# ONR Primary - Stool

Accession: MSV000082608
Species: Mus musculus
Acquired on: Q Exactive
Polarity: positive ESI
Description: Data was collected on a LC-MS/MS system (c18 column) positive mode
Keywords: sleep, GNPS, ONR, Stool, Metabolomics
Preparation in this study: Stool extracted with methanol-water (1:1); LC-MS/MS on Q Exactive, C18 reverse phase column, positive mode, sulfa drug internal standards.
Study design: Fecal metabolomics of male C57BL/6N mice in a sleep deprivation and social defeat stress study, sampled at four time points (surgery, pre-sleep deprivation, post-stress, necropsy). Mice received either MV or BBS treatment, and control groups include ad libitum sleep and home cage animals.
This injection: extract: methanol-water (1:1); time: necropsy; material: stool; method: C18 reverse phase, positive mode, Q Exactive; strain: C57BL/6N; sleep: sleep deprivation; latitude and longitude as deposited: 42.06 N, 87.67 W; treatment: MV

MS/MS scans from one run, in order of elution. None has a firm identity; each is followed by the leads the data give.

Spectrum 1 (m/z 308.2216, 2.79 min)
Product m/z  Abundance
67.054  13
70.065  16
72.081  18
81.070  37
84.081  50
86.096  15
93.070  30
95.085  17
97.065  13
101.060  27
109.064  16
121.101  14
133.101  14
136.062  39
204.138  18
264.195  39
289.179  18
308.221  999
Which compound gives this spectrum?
Best ion formula, uncertain: C18H30NO3+.
Peak assignments: 308.221 C18H30NO3+ (precursor); 264.195 C16H26NO2+; 204.138 C13H18NO+; 133.101 C10H13+; 121.101 C9H13+; 109.064 C7H9O+; 101.060 C5H9O2+; 97.065 C6H9O+; 95.085 C7H11+; 93.070 C7H9+; 86.096 C5H12N+; 84.081 C5H10N+; 81.070 C6H9+; 72.081 C4H10N+; 70.065 C4H8N+; 67.054 C5H7+

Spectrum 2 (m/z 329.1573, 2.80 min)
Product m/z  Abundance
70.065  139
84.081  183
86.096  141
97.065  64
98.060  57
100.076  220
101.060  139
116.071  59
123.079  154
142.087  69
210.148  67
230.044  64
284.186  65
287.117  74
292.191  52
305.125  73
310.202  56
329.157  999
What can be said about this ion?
By mass alone: 142.087 C7H12NO2+, 116.071 C5H10NO2+, 101.060 C5H9O2+, 100.076 C5H10NO+, 98.060 C5H8NO+, 97.065 C6H9O+, 86.096 C5H12N+, 84.081 C5H10N+, 70.065 C4H8N+. Possible markers: 86.096 (leucine or isoleucine immonium), 84.081 (lysine or pipecolate immonium), 70.065 (proline immonium).

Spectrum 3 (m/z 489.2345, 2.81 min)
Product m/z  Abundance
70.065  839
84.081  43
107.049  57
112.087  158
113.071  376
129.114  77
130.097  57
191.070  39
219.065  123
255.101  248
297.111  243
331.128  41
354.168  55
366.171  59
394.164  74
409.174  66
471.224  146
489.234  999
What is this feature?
Mass differences fit H2O to 471.224. By mass alone: 130.097 C5H12N3O+, 129.114 C5H13N4+, 113.071 C5H9N2O+, 112.087 C5H10N3+, 107.049 C7H7O+, 84.081 C5H10N+, 70.065 C4H8N+. Possible markers: 70.065 (proline immonium). Tentative formulas, best first: C24H33N4O7+ 0.31.

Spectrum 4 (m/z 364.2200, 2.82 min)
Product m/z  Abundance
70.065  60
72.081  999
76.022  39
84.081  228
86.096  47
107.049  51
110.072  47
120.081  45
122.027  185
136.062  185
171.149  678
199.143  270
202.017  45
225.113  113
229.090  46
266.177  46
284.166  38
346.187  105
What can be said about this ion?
Tentatively Ile-Pro-Leu, CCC(C)C(N)C(=O)N1CCCC1C(=O)NC(CC(C)C)C(=O)O or a related isomer (C17H31N3O4, [M+Na]+). Class: Carboxylic acids and derivatives. Another ion of the same compound would help confirm this.
Peak assignments: 225.113 C12H17O4+; 199.143 C10H19N2O2+; 171.149 C9H19N2O+; 120.081 C8H10N+; 110.072 C5H8N3+; 107.049 C7H7O+; 86.096 C5H12N+; 84.081 C5H10N+; 72.081 C4H10N+; 70.065 C4H8N+

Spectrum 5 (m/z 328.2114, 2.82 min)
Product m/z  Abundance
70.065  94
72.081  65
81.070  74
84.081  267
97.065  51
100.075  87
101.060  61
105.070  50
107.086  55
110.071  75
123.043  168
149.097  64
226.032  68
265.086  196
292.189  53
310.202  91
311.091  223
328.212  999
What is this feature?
Best ion formula, uncertain: C17H30NO5+. A better scan would help confirm this.
Peak assignments: 328.212 C17H30NO5+ (precursor); 310.202 C17H28NO4+; 149.097 C10H13O+; 123.043 C7H7O2+; 107.086 C8H11+; 105.070 C8H9+; 101.060 C5H9O2+; 100.075 C5H10NO+; 97.065 C6H9O+; 84.081 C5H10N+; 81.070 C6H9+; 72.081 C4H10N+; 70.065 C4H8N+

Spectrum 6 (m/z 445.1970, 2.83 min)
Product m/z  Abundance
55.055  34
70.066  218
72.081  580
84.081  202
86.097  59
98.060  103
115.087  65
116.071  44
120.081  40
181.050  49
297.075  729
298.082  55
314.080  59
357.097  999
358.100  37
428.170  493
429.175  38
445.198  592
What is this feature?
Mass differences fit NH3 to 428.170. Tentative formulas, best first: C23H29N2O7+ 0.86; C18H34N2NaO7S+ 0.10. Assuming C23H29N2O7+: assigned ions: 428.170 C23H26NO7+, 357.097 C19H17O7+, 314.080 C20H12NO3+, 297.075 C17H13O5+, 181.050 C9H9O4+, 116.071 C5H10NO2+, 115.087 C5H11N2O+, 98.060 C5H8NO+, 86.097 C5H12N+, 84.081 C5H10N+, 72.081 C4H10N+, 70.066 C4H8N+.

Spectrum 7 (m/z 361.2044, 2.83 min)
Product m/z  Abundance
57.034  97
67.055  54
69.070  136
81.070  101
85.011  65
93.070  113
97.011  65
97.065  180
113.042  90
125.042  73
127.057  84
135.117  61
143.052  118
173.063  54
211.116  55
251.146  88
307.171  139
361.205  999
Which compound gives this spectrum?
By mass alone: 135.117 C10H15+, 97.065 C6H9O+, 93.070 C7H9+, 81.070 C6H9+, 69.070 C5H9+, 67.055 C5H7+, 57.034 C3H5O+.

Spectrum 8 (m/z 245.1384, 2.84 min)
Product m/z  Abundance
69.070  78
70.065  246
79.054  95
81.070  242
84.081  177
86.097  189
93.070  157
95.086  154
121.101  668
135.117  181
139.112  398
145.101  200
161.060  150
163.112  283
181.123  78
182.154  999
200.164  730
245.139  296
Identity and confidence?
By mass alone: 139.112 C9H15O+, 135.117 C10H15+, 121.101 C9H13+, 95.086 C7H11+, 93.070 C7H9+, 86.097 C5H12N+, 84.081 C5H10N+, 81.070 C6H9+, 79.054 C6H7+, 70.065 C4H8N+, 69.070 C5H9+. Possible markers: 86.097 (leucine or isoleucine immonium), 84.081 (lysine or pipecolate immonium), 70.065 (proline immonium).

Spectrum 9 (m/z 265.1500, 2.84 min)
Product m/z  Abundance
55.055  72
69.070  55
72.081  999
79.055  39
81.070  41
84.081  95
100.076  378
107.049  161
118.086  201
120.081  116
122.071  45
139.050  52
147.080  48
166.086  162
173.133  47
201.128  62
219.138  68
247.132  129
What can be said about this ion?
By mass alone: 120.081 C8H10N+, 118.086 C5H12NO2+, 100.076 C5H10NO+, 84.081 C5H10N+, 72.081 C4H10N+, 55.055 C4H7+. Tentative formulas, best first: C9H21N4O5+ 0.15.

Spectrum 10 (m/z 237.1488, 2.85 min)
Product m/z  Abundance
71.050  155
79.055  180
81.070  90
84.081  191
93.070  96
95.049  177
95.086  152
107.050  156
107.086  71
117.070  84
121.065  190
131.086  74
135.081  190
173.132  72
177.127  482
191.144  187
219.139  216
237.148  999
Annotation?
Mass differences fit H2O to 219.139, CH2O2 to 191.144, C2H4O2 to 177.127, CH2O2 + H2O to 173.132. By mass alone: 173.132 C13H17+, 135.081 C9H11O+, 131.086 C10H11+, 121.065 C8H9O+, 117.070 C9H9+, 107.086 C8H11+, 107.050 C7H7O+, 95.086 C7H11+, 95.049 C6H7O+, 93.070 C7H9+, 84.081 C5H10N+, 81.070 C6H9+, 79.055 C6H7+, 71.050 C4H7O+. Possible markers: 84.081 (lysine or pipecolate immonium).

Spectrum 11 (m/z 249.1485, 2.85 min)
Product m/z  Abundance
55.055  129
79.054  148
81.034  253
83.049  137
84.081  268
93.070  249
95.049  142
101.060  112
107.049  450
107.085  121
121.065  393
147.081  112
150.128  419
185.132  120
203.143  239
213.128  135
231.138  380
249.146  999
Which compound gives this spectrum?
Mass differences fit H2O to 231.138, 2 H2O to 213.128, CH2O2 to 203.143, CH2O2 + H2O to 185.132. By mass alone: 121.065 C8H9O+, 107.085 C8H11+, 107.049 C7H7O+, 101.060 C5H9O2+, 95.049 C6H7O+, 93.070 C7H9+, 84.081 C5H10N+, 83.049 C5H7O+, 81.034 C5H5O+, 79.054 C6H7+, 55.055 C4H7+. Possible markers: 84.081 (lysine or pipecolate immonium).

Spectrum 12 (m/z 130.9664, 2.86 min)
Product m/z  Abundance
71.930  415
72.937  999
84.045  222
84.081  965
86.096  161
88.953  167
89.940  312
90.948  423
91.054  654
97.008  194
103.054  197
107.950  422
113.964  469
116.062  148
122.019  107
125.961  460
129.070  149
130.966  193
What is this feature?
Reads as inorganic or metal-containing ion.

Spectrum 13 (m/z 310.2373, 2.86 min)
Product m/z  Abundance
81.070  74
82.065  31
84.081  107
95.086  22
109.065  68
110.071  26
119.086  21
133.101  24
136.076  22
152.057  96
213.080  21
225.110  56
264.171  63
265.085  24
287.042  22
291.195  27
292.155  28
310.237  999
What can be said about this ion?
Best ion formula, uncertain: C18H32NO3+.
Possible structures (probability): COC1C=CCCCCCN(C(C)=O)CC(C)=CC(C)C1O as [M+H]+, p=0.07; 17beta-Hydroxy-2-oxa-5alpha-androstan-3-one, CC12CCC3C(CCC4CC(=O)OCC43C)C1CCC2O as [M+NH4]+, p=0.03; other, p=0.90
Peak assignments: 310.237 C18H32NO3+ (precursor); 264.171 C16H24O3+•; 136.076 C8H10NO+; 133.101 C10H13+; 119.086 C9H11+; 109.065 C7H9O+; 95.086 C7H11+; 84.081 C5H10N+; 82.065 C5H8N+; 81.070 C6H9+

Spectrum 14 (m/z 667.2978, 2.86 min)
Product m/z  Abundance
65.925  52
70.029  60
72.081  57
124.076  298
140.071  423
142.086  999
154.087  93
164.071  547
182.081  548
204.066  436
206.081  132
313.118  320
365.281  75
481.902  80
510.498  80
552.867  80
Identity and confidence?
By mass alone: 154.087 C8H12NO2+, 142.086 C7H12NO2+, 140.071 C7H10NO2+, 124.076 C7H10NO+, 72.081 C4H10N+, 70.029 C3H4NO+. Tentative formulas, best first: C37H44N2NaO8+ 0.18.

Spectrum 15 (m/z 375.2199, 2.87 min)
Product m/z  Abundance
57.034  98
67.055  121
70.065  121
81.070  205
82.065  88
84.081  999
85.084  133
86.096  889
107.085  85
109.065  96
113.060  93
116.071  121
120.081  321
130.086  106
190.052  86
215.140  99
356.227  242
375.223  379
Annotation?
By mass alone: 130.086 C6H12NO2+, 120.081 C8H10N+, 116.071 C5H10NO2+, 113.060 C6H9O2+, 109.065 C7H9O+, 107.085 C8H11+, 86.096 C5H12N+, 84.081 C5H10N+, 82.065 C5H8N+, 81.070 C6H9+, 70.065 C4H8N+, 67.055 C5H7+, 57.034 C3H5O+. Possible markers: 120.081 (phenylalanine immonium), 86.096 (leucine or isoleucine immonium), 84.081 (lysine or pipecolate immonium).

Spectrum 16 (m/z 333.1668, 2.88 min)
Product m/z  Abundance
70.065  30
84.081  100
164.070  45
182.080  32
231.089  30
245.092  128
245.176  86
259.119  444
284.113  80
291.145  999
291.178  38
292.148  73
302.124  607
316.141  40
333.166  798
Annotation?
Best ion formula, uncertain: C15H21N6O3+. A better scan would help confirm this.
Peak assignments: 333.166 C15H21N6O3+ (precursor); 302.124 C14H16N5O3+; 291.145 C14H19N4O3+; 259.119 C13H15N4O2+; 245.176 C14H21N4+; 245.092 C13H13N2O3+; 164.070 C9H10NO2+; 84.081 C5H10N+

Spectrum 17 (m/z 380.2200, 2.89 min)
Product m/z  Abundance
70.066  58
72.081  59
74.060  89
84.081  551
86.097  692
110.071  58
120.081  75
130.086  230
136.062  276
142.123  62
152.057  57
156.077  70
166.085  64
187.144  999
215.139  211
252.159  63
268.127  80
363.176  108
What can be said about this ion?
Tentatively Thr-Ile-Phe, CCC(C)C(NC(=O)C(N)C(C)O)C(=O)NC(Cc1ccccc1)C(=O)O or a related isomer (C19H29N3O5, [M+H]+).
Possible structures for C19H29N3O5 [M+H]+ (probability): Thr-Ile-Phe, CCC(C)C(NC(=O)C(N)C(C)O)C(=O)NC(Cc1ccccc1)C(=O)O, p=0.44; Thr-Leu-Phe, CC(C)CC(NC(=O)C(N)C(C)O)C(=O)NC(Cc1ccccc1)C(=O)O, p=0.07; other, p=0.49
Peak assignments: 252.159 C14H22NO3+; 215.139 C10H19N2O3+; 187.144 C9H19N2O2+; 166.085 C9H12NO2+; 156.077 C6H10N3O2+; 142.123 C8H16NO+; 130.086 C6H12NO2+; 120.081 C8H10N+; 110.071 C5H8N3+; 86.097 C5H12N+; 84.081 C5H10N+; 74.060 C3H8NO+; 72.081 C4H10N+; 70.066 C4H8N+

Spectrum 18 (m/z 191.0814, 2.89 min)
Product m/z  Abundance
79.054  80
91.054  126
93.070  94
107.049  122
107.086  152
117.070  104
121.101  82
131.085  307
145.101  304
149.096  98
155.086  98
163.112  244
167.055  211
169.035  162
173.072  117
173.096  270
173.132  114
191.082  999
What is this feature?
Best ion formula, uncertain: C10H11N2O2+. A better scan would help confirm this.

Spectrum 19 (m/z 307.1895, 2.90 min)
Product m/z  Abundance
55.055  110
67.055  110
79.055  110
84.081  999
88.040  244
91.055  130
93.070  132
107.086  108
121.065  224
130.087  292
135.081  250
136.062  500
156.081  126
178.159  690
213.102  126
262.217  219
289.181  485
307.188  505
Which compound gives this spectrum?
By mass alone: 156.081 C11H10N+, 136.062 C5H6N5+, 135.081 C9H11O+, 130.087 C6H12NO2+, 121.065 C8H9O+, 107.086 C8H11+, 93.070 C7H9+, 91.055 C7H7+, 88.040 C3H6NO2+, 84.081 C5H10N+, 79.055 C6H7+, 67.055 C5H7+, 55.055 C4H7+. Possible markers: 136.062 (protonated adenine), 84.081 (lysine or pipecolate immonium).

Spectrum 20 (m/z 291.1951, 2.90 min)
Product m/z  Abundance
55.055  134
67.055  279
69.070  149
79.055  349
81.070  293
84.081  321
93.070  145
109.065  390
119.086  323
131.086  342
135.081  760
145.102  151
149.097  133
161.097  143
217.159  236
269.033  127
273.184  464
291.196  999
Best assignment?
Mass differences fit H2O to 273.184. By mass alone: 149.097 C10H13O+, 145.102 C11H13+, 135.081 C9H11O+, 131.086 C10H11+, 119.086 C9H11+, 109.065 C7H9O+, 93.070 C7H9+, 84.081 C5H10N+, 81.070 C6H9+, 79.055 C6H7+, 69.070 C5H9+, 55.055 C4H7+. Possible markers: 84.081 (lysine or pipecolate immonium).

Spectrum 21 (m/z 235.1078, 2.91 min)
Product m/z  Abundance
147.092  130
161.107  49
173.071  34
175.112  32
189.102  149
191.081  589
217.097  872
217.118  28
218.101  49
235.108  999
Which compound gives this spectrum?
[M+H]+ of C12H14N2O3; best candidate, uncertain: 4-(2-hydroxyethyl)-6,7-dimethyl-1H-quinoxaline-2,3-dione, Cc1cc2[nH]c(=O)c(=O)n(CCO)c2cc1C.
Possible structures for C12H14N2O3 [M+H]+ (probability): 4-(2-hydroxyethyl)-6,7-dimethyl-1H-quinoxaline-2,3-dione, Cc1cc2[nH]c(=O)c(=O)n(CCO)c2cc1C, p=0.56; other, p=0.44
Peak assignments: 235.108 C12H15N2O3+ (precursor); 217.097 C12H13N2O2+; 191.081 C10H11N2O2+; 189.102 C11H13N2O+; 161.107 C10H13N2+; 147.092 C9H11N2+

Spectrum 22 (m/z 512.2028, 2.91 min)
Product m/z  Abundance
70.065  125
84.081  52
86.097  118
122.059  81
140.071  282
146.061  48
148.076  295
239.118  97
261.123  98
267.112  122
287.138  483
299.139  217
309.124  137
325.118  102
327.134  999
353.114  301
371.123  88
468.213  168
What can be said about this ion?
Best ion formula, uncertain: C26H30N3O8+.
Peak assignments: 468.213 C25H30N3O6+; 371.123 C19H19N2O6+; 353.114 C19H17N2O5+; 327.134 C18H19N2O4+; 325.118 C18H17N2O4+; 309.124 C18H17N2O3+; 299.139 C17H19N2O3+; 287.138 C16H19N2O3+; 267.112 C16H15N2O2+; 261.123 C14H17N2O3+; 239.118 C15H15N2O+; 148.076 C9H10NO+; 146.061 C9H8NO+; 140.071 C7H10NO2+; 122.059 C7H8NO+; 86.097 C5H12N+; 84.081 C5H10N+; 70.065 C4H8N+

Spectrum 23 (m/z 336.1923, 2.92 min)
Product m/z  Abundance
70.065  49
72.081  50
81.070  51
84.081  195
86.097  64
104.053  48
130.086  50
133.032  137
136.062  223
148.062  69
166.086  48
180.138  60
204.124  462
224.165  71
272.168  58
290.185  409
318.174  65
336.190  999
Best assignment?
By mass alone: 148.062 C6H6N5+, 136.062 C5H6N5+, 130.086 C6H12NO2+, 86.097 C5H12N+, 84.081 C5H10N+, 81.070 C6H9+, 72.081 C4H10N+, 70.065 C4H8N+. Possible markers: 136.062 (protonated adenine), 84.081 (lysine or pipecolate immonium).

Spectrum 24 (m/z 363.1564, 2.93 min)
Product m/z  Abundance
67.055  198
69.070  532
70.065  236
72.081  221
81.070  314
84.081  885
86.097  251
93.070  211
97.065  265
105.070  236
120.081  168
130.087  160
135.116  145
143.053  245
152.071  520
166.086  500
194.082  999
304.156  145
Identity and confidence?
C18H23N2O6+; most likely C18H22N2O6 as [M+H]+. No structure assigned. A better scan would help confirm this.
Peak assignments: 194.082 C10H12NO3+; 166.086 C9H12NO2+; 152.071 C8H10NO2+; 135.116 C10H15+; 130.087 C6H12NO2+; 120.081 C8H10N+; 105.070 C8H9+; 97.065 C6H9O+; 93.070 C7H9+; 86.097 C5H12N+; 84.081 C5H10N+; 81.070 C6H9+; 72.081 C4H10N+; 70.065 C4H8N+; 69.070 C5H9+; 67.055 C5H7+

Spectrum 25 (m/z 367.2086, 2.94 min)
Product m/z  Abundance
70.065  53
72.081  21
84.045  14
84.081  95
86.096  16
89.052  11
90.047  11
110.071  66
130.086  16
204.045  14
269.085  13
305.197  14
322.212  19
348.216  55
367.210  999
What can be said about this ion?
By mass alone: 110.071 C5H8N3+, 86.096 C5H12N+, 84.081 C5H10N+, 84.045 C4H6NO+, 72.081 C4H10N+, 70.065 C4H8N+. Possible markers: 110.071 (histidine immonium), 86.096 (leucine or isoleucine immonium), 84.081 (lysine or pipecolate immonium).
